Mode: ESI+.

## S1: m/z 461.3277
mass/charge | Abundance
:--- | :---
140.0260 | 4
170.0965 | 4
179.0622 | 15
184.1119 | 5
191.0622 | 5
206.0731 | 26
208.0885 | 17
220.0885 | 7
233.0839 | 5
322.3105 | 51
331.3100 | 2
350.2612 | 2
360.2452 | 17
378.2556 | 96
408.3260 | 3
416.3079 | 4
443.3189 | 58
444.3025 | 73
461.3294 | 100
Losses from the precursor: NH3 to 444.3025, H2O to 443.3189. Tentative formulas, best first: C28H46ClN2O+ 0.49. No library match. RT = 35.8 min

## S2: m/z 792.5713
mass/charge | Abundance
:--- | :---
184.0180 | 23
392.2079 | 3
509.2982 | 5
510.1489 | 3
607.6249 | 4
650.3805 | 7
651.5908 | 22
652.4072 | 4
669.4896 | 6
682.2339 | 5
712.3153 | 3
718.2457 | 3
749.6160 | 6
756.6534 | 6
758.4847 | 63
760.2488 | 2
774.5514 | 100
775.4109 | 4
Tentative composition C42H83NO10P+. RT = 37.3 min

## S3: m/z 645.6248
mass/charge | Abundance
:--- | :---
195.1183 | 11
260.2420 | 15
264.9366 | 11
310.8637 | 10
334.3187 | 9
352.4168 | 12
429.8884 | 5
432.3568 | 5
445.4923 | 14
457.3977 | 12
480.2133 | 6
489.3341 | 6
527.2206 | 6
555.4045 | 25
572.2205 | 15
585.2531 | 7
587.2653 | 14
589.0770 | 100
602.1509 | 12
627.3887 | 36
Tentative composition C40H82N2NaO2+. Another ion of the same compound would help confirm this. RT = 35.8 min

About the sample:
Source: Mus musculus
Mass spectrometer: LTQ Orbitrap Velos
Study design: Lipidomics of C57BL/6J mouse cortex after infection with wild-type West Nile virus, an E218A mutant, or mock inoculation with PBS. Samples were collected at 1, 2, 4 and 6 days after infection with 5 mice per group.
This injection: time: 2 days; method: LC-MS/MS lipidomics, positive mode, C18 150 mm; treatment: West Nile virus E218A mutant; extract: MPLEx chloroform/methanol, lipid phase; material: brain cortex; strain: C57BL/6J
Dataset: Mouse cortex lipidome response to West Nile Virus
